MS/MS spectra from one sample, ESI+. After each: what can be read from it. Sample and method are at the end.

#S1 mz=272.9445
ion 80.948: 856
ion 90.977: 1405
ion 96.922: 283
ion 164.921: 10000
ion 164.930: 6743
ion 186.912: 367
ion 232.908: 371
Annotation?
Likely inorganic or metal-containing ion. Observed at 0.4 min.

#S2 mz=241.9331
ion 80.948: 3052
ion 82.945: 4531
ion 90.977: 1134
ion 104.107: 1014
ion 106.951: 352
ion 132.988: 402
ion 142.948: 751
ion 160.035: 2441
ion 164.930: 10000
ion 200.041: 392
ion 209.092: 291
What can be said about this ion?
Likely inorganic or metal-containing ion. Observed at 0.5 min.

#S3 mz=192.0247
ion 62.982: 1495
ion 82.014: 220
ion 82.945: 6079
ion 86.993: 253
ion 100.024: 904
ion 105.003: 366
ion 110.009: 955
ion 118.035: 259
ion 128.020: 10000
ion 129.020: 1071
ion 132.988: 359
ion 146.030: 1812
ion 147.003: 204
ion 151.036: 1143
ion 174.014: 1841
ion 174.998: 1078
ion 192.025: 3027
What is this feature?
Losses from the precursor: NH3 to 174.998, H2O to 174.014, C5H7NO3 to 62.982. No formula scored well. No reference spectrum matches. Observed at 0.5 min.

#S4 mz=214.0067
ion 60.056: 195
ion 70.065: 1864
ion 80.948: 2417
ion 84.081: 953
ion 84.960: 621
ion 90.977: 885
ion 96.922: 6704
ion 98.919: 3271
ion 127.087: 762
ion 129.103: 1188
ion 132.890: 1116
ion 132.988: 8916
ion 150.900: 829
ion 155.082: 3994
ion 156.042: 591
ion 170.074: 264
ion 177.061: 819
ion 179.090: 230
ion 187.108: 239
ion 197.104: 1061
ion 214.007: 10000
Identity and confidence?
No formula scored well. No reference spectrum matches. Observed at 0.5 min.

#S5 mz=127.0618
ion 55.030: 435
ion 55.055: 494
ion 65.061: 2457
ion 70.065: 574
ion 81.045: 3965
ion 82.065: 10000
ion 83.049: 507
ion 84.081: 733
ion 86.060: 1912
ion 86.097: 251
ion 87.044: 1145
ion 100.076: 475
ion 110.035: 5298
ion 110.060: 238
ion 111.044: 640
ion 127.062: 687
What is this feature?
Ion C4H7N4O+, likely [M+H]+ of C4H6N4O; structure open. Observed at 0.5 min.

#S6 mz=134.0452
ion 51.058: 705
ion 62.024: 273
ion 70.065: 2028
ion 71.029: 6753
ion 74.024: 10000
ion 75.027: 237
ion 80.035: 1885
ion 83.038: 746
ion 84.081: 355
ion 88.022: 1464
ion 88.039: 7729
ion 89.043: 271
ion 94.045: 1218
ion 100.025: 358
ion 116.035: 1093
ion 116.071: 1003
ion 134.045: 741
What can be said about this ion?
Likely Aspartic acid, NC(CC(=O)O)C(=O)O or a close isomer (C4H7NO4, [M+H]+). Likely class: Carboxylic acids and derivatives. Observed at 0.6 min.
Structure candidates for C4H7NO4 [M+H]+, most likely first: Aspartic acid, NC(CC(=O)O)C(=O)O (0.40); something else (0.60)
Annotated peaks: 134.045 C4H8NO4+ precursor; 116.035 C4H6NO3+ loss of H2O; 88.039 C3H6NO2+ loss of CH2O2; 80.035 CH6NO3+ loss of C3H2O; 74.024 C2H4NO2+ loss of C2H4O2

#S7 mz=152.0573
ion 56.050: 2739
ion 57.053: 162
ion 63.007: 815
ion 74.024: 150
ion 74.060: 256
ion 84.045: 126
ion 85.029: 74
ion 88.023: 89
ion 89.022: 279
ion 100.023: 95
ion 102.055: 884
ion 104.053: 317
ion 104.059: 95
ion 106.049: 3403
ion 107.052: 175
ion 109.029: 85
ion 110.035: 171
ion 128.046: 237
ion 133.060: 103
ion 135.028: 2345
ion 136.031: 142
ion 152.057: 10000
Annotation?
The ion is C5H6N5O+. Observed at 0.6 min.

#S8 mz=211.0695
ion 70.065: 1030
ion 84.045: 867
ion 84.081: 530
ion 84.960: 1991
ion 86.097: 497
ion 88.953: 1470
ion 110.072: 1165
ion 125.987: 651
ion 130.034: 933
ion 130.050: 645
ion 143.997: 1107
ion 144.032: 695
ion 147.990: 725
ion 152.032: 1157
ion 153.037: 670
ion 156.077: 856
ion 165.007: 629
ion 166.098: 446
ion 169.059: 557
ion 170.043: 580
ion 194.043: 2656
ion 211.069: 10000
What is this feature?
Tentative composition C7H12N2NaO4+. Observed at 0.6 min.

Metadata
Organism or sample type: Staphylococcus aureus
MS platform: Q Exactive
Preparation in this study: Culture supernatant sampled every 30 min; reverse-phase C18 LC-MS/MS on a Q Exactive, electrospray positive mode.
Strain: USA300
Time: 190 min
Material: culture supernatant
Medium: RPMI + 10% LB
Method: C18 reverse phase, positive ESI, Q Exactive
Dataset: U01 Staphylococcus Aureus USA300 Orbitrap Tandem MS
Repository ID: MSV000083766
